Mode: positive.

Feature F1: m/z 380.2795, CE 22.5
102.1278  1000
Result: Ion formula probably C22H38NO4+. This scan alone may not settle the call. Observed at 14.9 min.
Annotated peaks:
- 102.1278: C6H16N+

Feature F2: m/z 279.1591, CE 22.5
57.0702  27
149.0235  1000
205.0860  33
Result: Tentatively Dibutyl phthalate, CCCCOC(=O)c1ccccc1C(=O)OCCCC or a related isomer (C16H22O4, [M+H]+). Class: Benzene and substituted derivatives. Observed at 14.9 min.
Possible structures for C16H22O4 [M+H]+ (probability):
- Dibutyl phthalate, CCCCOC(=O)c1ccccc1C(=O)OCCCC, p=0.42
- Diisobutyl phthalate, CC(C)COC(=O)c1ccccc1C(=O)OCC(C)C, p=0.09
- Butyl isobutyl phthalate, CCCCOC(=O)c1ccccc1C(=O)OCC(C)C, p=0.06
- Octyl hydrogen phthalate, CCCCCCCCOC(=O)c1ccccc1C(=O)O, p=0.05
- none of these, p=0.38
Annotated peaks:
- 149.0235: C8H5O3+

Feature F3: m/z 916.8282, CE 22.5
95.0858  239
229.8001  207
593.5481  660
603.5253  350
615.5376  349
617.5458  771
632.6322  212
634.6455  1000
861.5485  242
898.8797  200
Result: Composition C58H110NO6+; not identified further. This scan alone may not settle the call. Observed at 14.9 min.

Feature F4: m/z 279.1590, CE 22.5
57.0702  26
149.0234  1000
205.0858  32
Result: C16H23O4+; most likely C16H22O4 as [M+H]+. No structure assigned. Class: Benzene and substituted derivatives. Observed at 15.0 min.
Possible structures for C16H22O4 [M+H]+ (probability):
- Dibutyl phthalate, CCCCOC(=O)c1ccccc1C(=O)OCCCC, p=0.44
- Diisobutyl phthalate, CC(C)COC(=O)c1ccccc1C(=O)OCC(C)C, p=0.10
- Butyl isobutyl phthalate, CCCCOC(=O)c1ccccc1C(=O)OCC(C)C, p=0.06
- Octyl hydrogen phthalate, CCCCCCCCOC(=O)c1ccccc1C(=O)O, p=0.06
- none of these, p=0.34
Annotated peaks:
- 149.0234: C8H5O3+

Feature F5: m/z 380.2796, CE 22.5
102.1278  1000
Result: Ion formula probably C22H38NO4+. Observed at 15.0 min.
Annotated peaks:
- 102.1278: C6H16N+

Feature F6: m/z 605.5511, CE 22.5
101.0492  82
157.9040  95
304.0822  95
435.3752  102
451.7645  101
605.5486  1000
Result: Ion formula probably C39H73O4+. This scan alone may not settle the call. Observed at 15.0 min.

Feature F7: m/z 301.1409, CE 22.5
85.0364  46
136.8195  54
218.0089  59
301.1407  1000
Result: Composition C16H22NaO4+; not identified further. This ion alone may not settle the call. Observed at 15.0 min.

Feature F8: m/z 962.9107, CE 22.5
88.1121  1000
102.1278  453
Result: Ion formula probably C61H120NO6+. Class: Glycerolipids. Observed at 15.0 min.

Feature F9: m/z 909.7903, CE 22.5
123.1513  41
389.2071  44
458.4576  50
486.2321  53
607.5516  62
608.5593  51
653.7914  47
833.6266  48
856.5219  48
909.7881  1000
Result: Ion formula probably C57H106NaO6+. This scan alone may not settle the call. Observed at 15.1 min.

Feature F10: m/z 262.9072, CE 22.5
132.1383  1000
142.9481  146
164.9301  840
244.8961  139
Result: Reads as inorganic or metal-containing ion. The spectrum may be mixed. Observed at 15.1 min.

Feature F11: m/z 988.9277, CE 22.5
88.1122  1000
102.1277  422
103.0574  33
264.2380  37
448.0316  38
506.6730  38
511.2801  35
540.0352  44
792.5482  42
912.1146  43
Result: Ion formula probably C63H122NO6+. Observed at 15.1 min.

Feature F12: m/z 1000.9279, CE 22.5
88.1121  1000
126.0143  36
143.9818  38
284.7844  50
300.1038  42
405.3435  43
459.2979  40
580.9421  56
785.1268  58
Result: Ion formula probably C64H122NO6+. Observed at 15.1 min.

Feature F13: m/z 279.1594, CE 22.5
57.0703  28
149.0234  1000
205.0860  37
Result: C16H23O4+; most likely C16H22O4 as [M+H]+. No structure assigned. Class: Benzene and substituted derivatives. Observed at 15.1 min.
Possible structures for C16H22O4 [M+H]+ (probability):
- Dibutyl phthalate, CCCCOC(=O)c1ccccc1C(=O)OCCCC, p=0.44
- Diisobutyl phthalate, CC(C)COC(=O)c1ccccc1C(=O)OCC(C)C, p=0.07
- Butyl isobutyl phthalate, CCCCOC(=O)c1ccccc1C(=O)OCC(C)C, p=0.06
- Octyl hydrogen phthalate, CCCCCCCCOC(=O)c1ccccc1C(=O)O, p=0.04
- none of these, p=0.39
Annotated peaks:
- 149.0234: C8H5O3+

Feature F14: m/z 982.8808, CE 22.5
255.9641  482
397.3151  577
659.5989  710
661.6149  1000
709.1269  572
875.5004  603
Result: C63H116NO6+; most likely C63H112O6 as [M+NH4]+. No structure assigned. Observed at 15.1 min.

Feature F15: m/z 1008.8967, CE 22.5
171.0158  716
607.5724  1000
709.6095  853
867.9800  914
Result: Ion formula probably C65H118NO6+. Class: Glycerolipids. Observed at 15.1 min.
Annotated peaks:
- 709.6095: C47H81O4+
- 607.5724: C42H73NO+•
- 171.0158: C6H5NO5+•

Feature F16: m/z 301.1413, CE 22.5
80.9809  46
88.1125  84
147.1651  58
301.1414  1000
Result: Composition C16H22NaO4+; not identified further. This ion alone may not settle the call. Observed at 15.2 min.

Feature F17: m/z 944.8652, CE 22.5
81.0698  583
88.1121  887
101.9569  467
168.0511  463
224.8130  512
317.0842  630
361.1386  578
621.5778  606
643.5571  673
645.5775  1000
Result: Ion formula probably C60H114NO6+. Class: Glycerolipids. Observed at 15.2 min.
Annotated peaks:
- 643.5571: C41H73NO4+•
- 621.5778: C40H77O4+
- 168.0511: C4H10NO6+
- 81.0698: C6H9+

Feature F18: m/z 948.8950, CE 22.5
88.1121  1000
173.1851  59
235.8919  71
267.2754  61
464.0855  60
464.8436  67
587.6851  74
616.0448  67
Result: Ion formula probably C60H118NO6+. Observed at 15.2 min.

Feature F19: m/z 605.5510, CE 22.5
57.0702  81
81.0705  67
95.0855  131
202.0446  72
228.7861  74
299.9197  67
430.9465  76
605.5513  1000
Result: Ion formula probably C39H73O4+. Observed at 15.2 min.

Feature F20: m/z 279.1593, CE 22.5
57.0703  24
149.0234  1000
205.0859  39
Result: C16H23O4+; most likely C16H22O4 as [M+H]+. No structure assigned. Class: Benzene and substituted derivatives. Observed at 15.3 min.
Possible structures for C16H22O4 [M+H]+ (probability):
- Dibutyl phthalate, CCCCOC(=O)c1ccccc1C(=O)OCCCC, p=0.44
- Diisobutyl phthalate, CC(C)COC(=O)c1ccccc1C(=O)OCC(C)C, p=0.06
- Butyl isobutyl phthalate, CCCCOC(=O)c1ccccc1C(=O)OCC(C)C, p=0.06
- Octyl hydrogen phthalate, CCCCCCCCOC(=O)c1ccccc1C(=O)O, p=0.04
- none of these, p=0.40
Annotated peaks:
- 149.0234: C8H5O3+

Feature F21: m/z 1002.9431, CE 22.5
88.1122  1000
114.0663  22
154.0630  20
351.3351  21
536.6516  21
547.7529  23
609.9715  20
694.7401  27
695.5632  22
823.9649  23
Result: Ion formula probably C64H124NO6+. Observed at 15.3 min.

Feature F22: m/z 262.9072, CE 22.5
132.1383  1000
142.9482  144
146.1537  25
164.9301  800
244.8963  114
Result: Reads as inorganic or metal-containing ion. The spectrum may be mixed. Observed at 15.3 min.

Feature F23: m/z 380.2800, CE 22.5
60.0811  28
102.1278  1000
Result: Ion formula probably C22H38NO4+. Observed at 15.3 min.
Annotated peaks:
- 102.1278: C6H16N+

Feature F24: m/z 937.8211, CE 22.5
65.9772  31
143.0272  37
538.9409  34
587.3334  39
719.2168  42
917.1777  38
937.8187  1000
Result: Ion formula probably C61H109O6+. This scan alone may not settle the call. Observed at 15.3 min.

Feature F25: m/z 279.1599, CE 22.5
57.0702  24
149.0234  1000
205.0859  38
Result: C16H23O4+; most likely C16H22O4 as [M+H]+. No structure assigned. Class: Benzene and substituted derivatives. Observed at 15.4 min.
Possible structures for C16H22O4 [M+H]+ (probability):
- Dibutyl phthalate, CCCCOC(=O)c1ccccc1C(=O)OCCCC, p=0.44
- Diisobutyl phthalate, CC(C)COC(=O)c1ccccc1C(=O)OCC(C)C, p=0.07
- Butyl isobutyl phthalate, CCCCOC(=O)c1ccccc1C(=O)OCC(C)C, p=0.06
- Octyl hydrogen phthalate, CCCCCCCCOC(=O)c1ccccc1C(=O)O, p=0.04
- none of these, p=0.39
Annotated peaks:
- 149.0234: C8H5O3+

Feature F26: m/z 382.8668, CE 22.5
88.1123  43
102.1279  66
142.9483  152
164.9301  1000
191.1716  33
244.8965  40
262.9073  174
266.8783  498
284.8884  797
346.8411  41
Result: Reads as inorganic or metal-containing ion. Observed at 15.4 min.

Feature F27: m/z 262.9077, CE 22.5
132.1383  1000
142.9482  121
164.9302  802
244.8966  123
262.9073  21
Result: Reads as inorganic or metal-containing ion. The spectrum may be mixed. Observed at 15.4 min.

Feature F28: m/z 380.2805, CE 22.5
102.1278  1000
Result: Ion formula probably C22H38NO4+. Observed at 15.4 min.
Annotated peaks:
- 102.1278: C6H16N+

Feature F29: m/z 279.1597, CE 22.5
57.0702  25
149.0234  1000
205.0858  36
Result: C16H23O4+; most likely C16H22O4 as [M+H]+. No structure assigned. Class: Benzene and substituted derivatives. Observed at 15.5 min.
Possible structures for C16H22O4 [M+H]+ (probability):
- Dibutyl phthalate, CCCCOC(=O)c1ccccc1C(=O)OCCCC, p=0.44
- Diisobutyl phthalate, CC(C)COC(=O)c1ccccc1C(=O)OCC(C)C, p=0.08
- Butyl isobutyl phthalate, CCCCOC(=O)c1ccccc1C(=O)OCC(C)C, p=0.06
- Octyl hydrogen phthalate, CCCCCCCCOC(=O)c1ccccc1C(=O)O, p=0.05
- none of these, p=0.37
Annotated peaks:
- 149.0234: C8H5O3+

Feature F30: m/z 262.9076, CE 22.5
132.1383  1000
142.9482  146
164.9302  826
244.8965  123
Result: Reads as inorganic or metal-containing ion. The spectrum may be mixed. Observed at 15.5 min.

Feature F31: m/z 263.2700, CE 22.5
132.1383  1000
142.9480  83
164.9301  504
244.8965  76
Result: Ion formula probably C14H35N2O2+. The spectrum may be mixed. Observed at 15.5 min.
Annotated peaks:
- 132.1383: C7H18NO+

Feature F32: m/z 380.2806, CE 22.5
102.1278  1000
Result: Ion formula probably C22H38NO4+. Observed at 15.6 min.
Annotated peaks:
- 102.1278: C6H16N+

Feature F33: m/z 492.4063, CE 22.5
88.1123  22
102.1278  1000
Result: Ion formula probably C30H54NO4+. This scan alone may not settle the call. Observed at 15.6 min.
Annotated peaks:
- 102.1278: C6H16N+

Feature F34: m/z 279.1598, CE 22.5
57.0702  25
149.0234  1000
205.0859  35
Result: C16H23O4+; most likely C16H22O4 as [M+H]+. No structure assigned. Class: Benzene and substituted derivatives. Observed at 15.7 min.
Possible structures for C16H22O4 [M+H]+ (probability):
- Dibutyl phthalate, CCCCOC(=O)c1ccccc1C(=O)OCCCC, p=0.44
- Diisobutyl phthalate, CC(C)COC(=O)c1ccccc1C(=O)OCC(C)C, p=0.08
- Butyl isobutyl phthalate, CCCCOC(=O)c1ccccc1C(=O)OCC(C)C, p=0.06
- Octyl hydrogen phthalate, CCCCCCCCOC(=O)c1ccccc1C(=O)O, p=0.05
- none of these, p=0.37
Annotated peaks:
- 149.0234: C8H5O3+

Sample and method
Species: Homo sapiens
MS platform: Thermo Q Exactive Orbitrap
Material: HepG2 cells
Strain: HepG2
Time: 24 h
Treatment: desaturase inhibitor
Method: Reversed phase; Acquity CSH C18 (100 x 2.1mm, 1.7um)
This injection: variable: SDC_i
Project: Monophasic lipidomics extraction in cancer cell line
